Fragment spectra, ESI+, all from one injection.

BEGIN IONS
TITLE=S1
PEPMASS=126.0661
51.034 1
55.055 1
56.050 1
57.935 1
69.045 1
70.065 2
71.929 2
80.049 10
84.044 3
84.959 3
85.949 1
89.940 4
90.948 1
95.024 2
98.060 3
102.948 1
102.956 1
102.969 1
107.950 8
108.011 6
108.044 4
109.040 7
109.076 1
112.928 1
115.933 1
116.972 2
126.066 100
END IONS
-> C5H8N3O+; most likely C5H7N3O as [M+H]+. No structure assigned. Retention 130 s.

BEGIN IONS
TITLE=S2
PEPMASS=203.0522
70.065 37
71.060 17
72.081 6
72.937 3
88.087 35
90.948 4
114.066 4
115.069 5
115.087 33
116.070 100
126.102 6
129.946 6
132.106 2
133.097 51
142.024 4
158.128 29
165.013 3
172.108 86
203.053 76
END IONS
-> Low-mass fragments fit 71.060 C3H7N2+. Retention 129 s.

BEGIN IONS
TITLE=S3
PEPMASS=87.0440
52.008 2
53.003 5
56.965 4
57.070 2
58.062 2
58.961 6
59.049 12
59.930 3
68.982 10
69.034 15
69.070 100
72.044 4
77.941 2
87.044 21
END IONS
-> Composition C4H7O2+; not identified further. This scan alone may not settle the call. Retention 141 s.

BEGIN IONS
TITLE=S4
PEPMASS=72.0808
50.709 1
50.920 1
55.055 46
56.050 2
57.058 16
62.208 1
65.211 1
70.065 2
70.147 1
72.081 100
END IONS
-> Composition C4H10N+; not identified further. Possibly formed in the source. Retention 141 s.
Peak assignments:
- 72.081: C4H10N+ (precursor)
- 56.050: C3H6N+
- 55.055: C4H7+

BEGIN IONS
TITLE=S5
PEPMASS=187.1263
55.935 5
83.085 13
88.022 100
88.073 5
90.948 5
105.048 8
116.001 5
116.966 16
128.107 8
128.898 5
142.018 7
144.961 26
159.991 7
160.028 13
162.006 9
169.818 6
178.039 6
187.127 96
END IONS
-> Low-mass fragments fit 83.085 C6H11+. Retention 141 s.

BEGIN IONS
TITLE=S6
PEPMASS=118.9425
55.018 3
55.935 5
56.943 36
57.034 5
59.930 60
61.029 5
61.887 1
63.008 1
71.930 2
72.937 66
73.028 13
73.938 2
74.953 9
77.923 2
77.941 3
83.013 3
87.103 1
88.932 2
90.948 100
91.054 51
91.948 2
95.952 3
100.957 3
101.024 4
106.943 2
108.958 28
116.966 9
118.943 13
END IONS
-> Reads as inorganic or metal-containing ion. Retention 130 s.

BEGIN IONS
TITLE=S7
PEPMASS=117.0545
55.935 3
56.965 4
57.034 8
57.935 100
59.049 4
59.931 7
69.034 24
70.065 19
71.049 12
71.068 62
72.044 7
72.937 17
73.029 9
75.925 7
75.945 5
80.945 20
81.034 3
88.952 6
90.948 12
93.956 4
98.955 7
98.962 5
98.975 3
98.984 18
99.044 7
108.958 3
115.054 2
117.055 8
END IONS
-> Neutral losses: CH2O2 to 71.049. Low-mass fragments fit 99.044 C5H7O2+, 73.029 C3H5O2+, 72.044 C3H6NO+, 71.049 C4H7O+, 69.034 C4H5O+, 57.034 C3H5O+. Retention 133 s.

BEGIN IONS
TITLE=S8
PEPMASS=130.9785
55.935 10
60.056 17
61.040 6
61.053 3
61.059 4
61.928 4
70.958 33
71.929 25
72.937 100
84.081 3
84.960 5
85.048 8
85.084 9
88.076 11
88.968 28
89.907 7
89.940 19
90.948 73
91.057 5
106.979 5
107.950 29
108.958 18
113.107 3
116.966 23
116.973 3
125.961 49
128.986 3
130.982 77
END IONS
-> Reads as inorganic or metal-containing ion. Retention 129 s.

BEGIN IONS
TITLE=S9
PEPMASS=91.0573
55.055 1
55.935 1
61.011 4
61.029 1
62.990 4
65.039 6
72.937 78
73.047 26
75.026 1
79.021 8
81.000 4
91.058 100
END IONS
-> Neutral losses: H2O to 73.047. Retention 139 s.

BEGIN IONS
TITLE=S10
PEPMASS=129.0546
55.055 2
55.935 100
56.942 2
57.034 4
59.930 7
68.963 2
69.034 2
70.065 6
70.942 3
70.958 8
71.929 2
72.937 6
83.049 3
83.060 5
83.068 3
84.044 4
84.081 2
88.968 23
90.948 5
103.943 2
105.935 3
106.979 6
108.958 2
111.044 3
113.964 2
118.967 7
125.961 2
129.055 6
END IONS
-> Best ion formula, uncertain: C6H9O3+. Much of the strong signal is not assigned to this ion. Retention 130 s.

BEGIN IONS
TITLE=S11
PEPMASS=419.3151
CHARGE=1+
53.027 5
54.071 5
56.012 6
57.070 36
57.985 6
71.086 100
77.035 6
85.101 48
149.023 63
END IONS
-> C26H43O4+; most likely C26H42O4 as [M+H]+. No structure assigned. Class: Benzene and substituted derivatives. Retention 137 s.
Chance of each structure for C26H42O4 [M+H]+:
- Diisononyl phthalate, CC(C)CCCCCCOC(=O)c1ccccc1C(=O)OCCCCCCC(C)C, p=30%
- Bis(3,5,5-trimethylhexyl) phthalate, CC(CCOC(=O)c1ccccc1C(=O)OCCC(C)CC(C)(C)C)CC(C)(C)C, p=5%
- bis(2,4-dimethylheptyl) benzene-1,2-dicarboxylate, CCCC(C)CC(C)COC(=O)c1ccccc1C(=O)OCC(C)CC(C)CCC, p=3%
- other, p=62%
Peak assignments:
- 149.023: C8H5O3+
- 85.101: C6H13+
- 71.086: C5H11+
- 57.070: C4H9+

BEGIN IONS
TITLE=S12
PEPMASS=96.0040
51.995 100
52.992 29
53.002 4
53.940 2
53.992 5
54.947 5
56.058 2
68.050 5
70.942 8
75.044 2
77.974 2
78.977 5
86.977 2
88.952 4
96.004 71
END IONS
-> Best ion formula, uncertain: CH4ClN2O+. What was isolated is the M+1 isotope of that ion. Retention 134 s.

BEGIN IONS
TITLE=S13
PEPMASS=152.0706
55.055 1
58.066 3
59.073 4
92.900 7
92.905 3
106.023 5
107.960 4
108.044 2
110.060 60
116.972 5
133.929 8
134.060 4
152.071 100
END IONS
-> Likely Acetaminophen, CC(=O)Nc1ccc(O)cc1 (C8H9NO2, [M+H]+). Retention 134 s.
Chance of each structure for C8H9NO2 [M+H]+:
- Acetaminophen, CC(=O)Nc1ccc(O)cc1, p=70%
- other, p=30%
Peak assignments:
- 152.071: C8H10NO2+ (precursor)
- 134.060: C8H8NO+
- 110.060: C6H8NO+

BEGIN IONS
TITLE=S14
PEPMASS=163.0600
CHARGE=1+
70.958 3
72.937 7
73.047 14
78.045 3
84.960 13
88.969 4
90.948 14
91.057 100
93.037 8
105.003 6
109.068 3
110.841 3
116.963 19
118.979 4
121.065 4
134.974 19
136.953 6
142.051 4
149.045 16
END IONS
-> Best ion formula, uncertain: C6H11O5+. This scan alone may not settle the call. Much of the strong signal is not assigned to this ion. Retention 139 s.

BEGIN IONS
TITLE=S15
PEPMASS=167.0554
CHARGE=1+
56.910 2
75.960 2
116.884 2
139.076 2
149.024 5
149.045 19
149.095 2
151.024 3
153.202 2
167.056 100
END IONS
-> Best ion formula, uncertain: C5H11O6+. This scan alone may not settle the call. Retention 133 s.
Chance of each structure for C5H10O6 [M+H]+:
- Xylonic acid, O=C(O)C(O)C(O)C(O)CO, p=10%
- other, p=90%
Peak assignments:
- 167.056: C5H11O6+ (precursor)
- 151.024: C4H7O6+
- 149.045: C5H9O5+

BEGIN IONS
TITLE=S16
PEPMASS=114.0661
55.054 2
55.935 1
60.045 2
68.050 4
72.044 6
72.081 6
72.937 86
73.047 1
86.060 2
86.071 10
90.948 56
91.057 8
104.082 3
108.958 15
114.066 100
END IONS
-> Composition C4H8N3O+; not identified further. This scan alone may not settle the call. Much of the strong signal is not assigned to this ion. Retention 139 s.

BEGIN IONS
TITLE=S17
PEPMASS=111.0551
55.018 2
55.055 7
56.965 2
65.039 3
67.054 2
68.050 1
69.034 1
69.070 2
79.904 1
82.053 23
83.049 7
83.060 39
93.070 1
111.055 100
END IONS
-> Likely Imidazole-4-acetaldehyde, O=CCc1c[nH]cn1 (C5H6N2O, [M+H]+). Class: Azoles. Retention 141 s.
Chance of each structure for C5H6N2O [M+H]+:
- Imidazole-4-acetaldehyde, O=CCc1c[nH]cn1, p=71%
- 1,2-dihydropyrazine-2-carbaldehyde, O=CC1C=NC=CN1, p=4%
- other, p=25%
Peak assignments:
- 111.055: C5H7N2O+ (precursor)
- 83.060: C4H7N2+
- 55.055: C4H7+
- 55.018: C3H3O+

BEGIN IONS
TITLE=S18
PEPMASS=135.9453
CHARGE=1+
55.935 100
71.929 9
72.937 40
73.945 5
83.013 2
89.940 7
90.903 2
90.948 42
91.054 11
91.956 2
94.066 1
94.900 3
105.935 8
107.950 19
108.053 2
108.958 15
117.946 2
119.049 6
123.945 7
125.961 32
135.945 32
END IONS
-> Reads as inorganic or metal-containing ion. Retention 131 s.

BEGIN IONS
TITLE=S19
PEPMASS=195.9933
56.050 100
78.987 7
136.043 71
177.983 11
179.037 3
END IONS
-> Reads as inorganic or metal-containing ion. This scan alone may not settle the call. Retention 145 s.

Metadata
Species: Homo sapiens
Material: serum
Method: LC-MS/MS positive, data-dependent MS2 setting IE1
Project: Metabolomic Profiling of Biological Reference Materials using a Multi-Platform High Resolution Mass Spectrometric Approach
Tags: Metabolomics, Biofluid
